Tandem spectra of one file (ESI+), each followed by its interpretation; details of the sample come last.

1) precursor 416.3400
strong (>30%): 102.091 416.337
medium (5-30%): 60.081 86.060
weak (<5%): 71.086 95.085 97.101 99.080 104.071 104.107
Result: Fragments with one fitting formula: 104.107 C5H14NO+, 104.071 C4H10NO2+, 102.091 C5H12NO+, 99.080 C6H11O+, 97.101 C7H13+, 95.085 C7H11+, 86.060 C4H8NO+, 71.086 C5H11+, 60.081 C3H10N+. Formula: undetermined. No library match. Retention time: 242 s.

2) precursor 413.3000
strong (>30%): 334.237 [C20H32NO3+ (C2H9NO2 lost)] 413.301 [precursor]
medium (5-30%): 81.070 [C6H9+] 93.070 [C7H9+] 97.102 [C7H13+] 107.086 [C8H11+] 125.096 [C8H13O+] 133.102 [C10H13+] 189.113 [C9H17O4+] 395.207
Result: Tentative composition C22H41N2O5+. A better scan would help confirm this. Retention time: 238 s.

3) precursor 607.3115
strong (>30%): 180.102 [C10H14NO2+] 303.169 [C17H23N2O3+]
medium (5-30%): 124.076 [C7H10NO+]
weak (<5%): 164.070 181.105 182.081 301.154 304.172 315.133 482.230
Result: Tentative composition C33H43N4O7+. Class: Tetrapyrroles and derivatives. Retention time: 245 s.

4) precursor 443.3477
strong (>30%): 84.081 [C5H10N+] 130.086 [C6H12NO2+] 257.222 [C14H29N2O2+]
medium (5-30%): 70.065 [C4H8N+] 315.229 [C16H31N2O4+] 443.348 [precursor]
weak (<5%): 95.085 [C7H11+] 109.101 [C8H13+] 212.201 [C13H26NO+] 258.225
Result: Ion C24H47N2O5+, likely [M+H]+ of C24H46N2O5; structure open. A better scan would help confirm this. Retention time: 246 s.

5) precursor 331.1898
strong (>30%): 211.112 [C15H15O+] 267.174 [C19H23O+ (CH2O2 + H2O lost)] 285.185 [C19H25O2+ (CH2O2 lost)] 299.000 331.191 [precursor]
medium (5-30%): 147.117 [C11H15+] 161.133 [C12H17+] 256.991 271.007 316.005
Result: Composition C20H27O4+; not identified further. Retention time: 240 s.

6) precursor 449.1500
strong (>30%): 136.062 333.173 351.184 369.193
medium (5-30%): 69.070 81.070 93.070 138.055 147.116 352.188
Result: Precursor loses SO3 to 369.193. Fragments with one fitting formula: 147.116 C11H15+, 138.055 C7H8NO2+, 136.062 C5H6N5+, 93.070 C7H9+, 81.070 C6H9+, 69.070 C5H9+. Formula: undetermined. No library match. Retention time: 245 s.

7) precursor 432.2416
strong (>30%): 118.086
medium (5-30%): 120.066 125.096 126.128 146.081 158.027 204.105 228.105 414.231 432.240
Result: Candidate ion formulas, none certain: C21H38NO6S+ 0.68. Top candidate: [M+H]+ of C21H37NO6S. Assuming C21H38NO6S+: fragments: 414.231 C21H36NO5S+, 228.105 C11H18NO2S+, 204.105 C9H18NO2S+, 158.027 C6H8NO2S+, 146.081 C6H12NO3+, 126.128 C8H16N+, 125.096 C8H13O+, 120.066 C4H10NO3+, 118.086 C5H12NO2+. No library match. Retention time: 240 s.

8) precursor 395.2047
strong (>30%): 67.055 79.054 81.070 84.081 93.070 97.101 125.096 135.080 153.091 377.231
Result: Fragments with one fitting formula: 153.091 C9H13O2+, 135.080 C9H11O+, 125.096 C8H13O+, 97.101 C7H13+, 93.070 C7H9+, 84.081 C5H10N+, 81.070 C6H9+, 79.054 C6H7+, 67.055 C5H7+. Formula: undetermined. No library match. Retention time: 246 s.

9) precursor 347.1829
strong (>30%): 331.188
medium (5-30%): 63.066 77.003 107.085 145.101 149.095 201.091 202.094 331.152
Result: Tentative composition C18H28NaO5+. Retention time: 238 s.

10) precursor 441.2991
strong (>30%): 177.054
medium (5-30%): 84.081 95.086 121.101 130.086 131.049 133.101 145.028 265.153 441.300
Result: Fragments with one fitting formula: 133.101 C10H13+, 130.086 C6H12NO2+, 121.101 C9H13+, 95.086 C7H11+, 84.081 C5H10N+. Formula: undetermined. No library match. Retention time: 241 s.

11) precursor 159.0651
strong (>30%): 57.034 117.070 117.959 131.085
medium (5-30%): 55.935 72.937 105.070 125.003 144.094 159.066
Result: Tentative composition C7H11O4+. A better scan would help confirm this. Retention time: 248 s.

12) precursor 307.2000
strong (>30%): 122.096 [C8H12N+] 182.117 [C10H16NO2+]
medium (5-30%): 83.086 [C6H11+] 126.091 [C7H12NO+] 164.107 [C10H14NO+] 183.121 247.180 [C15H23N2O+ (C2H4O2 lost)] 307.201 [precursor]
weak (<5%): 55.055 289.187
Result: Tentative composition C17H27N2O3+. Retention time: 245 s.

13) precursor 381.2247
strong (>30%): 381.225 [precursor]
weak (<5%): 66.056 67.055 [C5H7+] 95.086 [C7H11+] 131.086 [C10H11+] 133.101 [C10H13+] 161.132 [C12H17+] 194.129 293.229 309.163
Result: Tentative composition C19H34NaO6+. This ion alone may not settle the call. Retention time: 244 s.

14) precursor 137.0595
strong (>30%): 137.060 [precursor]
medium (5-30%): 67.055 [C5H7+ (C3H2O2 lost)] 79.054 [C6H7+ (C2H2O2 lost)] 81.070 [C6H9+ (C2O2 lost)] 91.054 [C7H7+ (CH2O2 lost)] 93.070 [C7H9+ (CO2 lost)] 95.086 109.065 [C7H9O+ (CO lost)] 122.036 [C7H6O2+•]
weak (<5%): 109.101
Result: Ion C8H9O2+, likely [M+H]+ of C8H8O2; structure open. Retention time: 245 s.
Candidates for C8H8O2 [M+H]+, with the chance of each: 10% Phenylacetic acid, O=C(O)Cc1ccccc1 | 4% 4-Hydroxyphenylacetaldehyde, O=CCc1ccc(O)cc1 | 86% other

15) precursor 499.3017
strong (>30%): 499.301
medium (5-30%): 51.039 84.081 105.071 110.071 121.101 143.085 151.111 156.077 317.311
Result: Fragments with one fitting formula: 121.101 C9H13+, 110.071 C5H8N3+, 84.081 C5H10N+. Formula: undetermined. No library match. Retention time: 240 s.

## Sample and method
Source: Mus musculus
MS platform: Q Exactive
Run details: strain: C57BL/6N; extract: methanol-water (1:1); treatment: MV; time: surgery; method: C18 reverse phase, positive mode, Q Exactive; latitude and longitude as deposited: 42.06 N, 87.67 W; material: stool; sleep: sleep deprivation
Dataset: ONR Primary - Stool
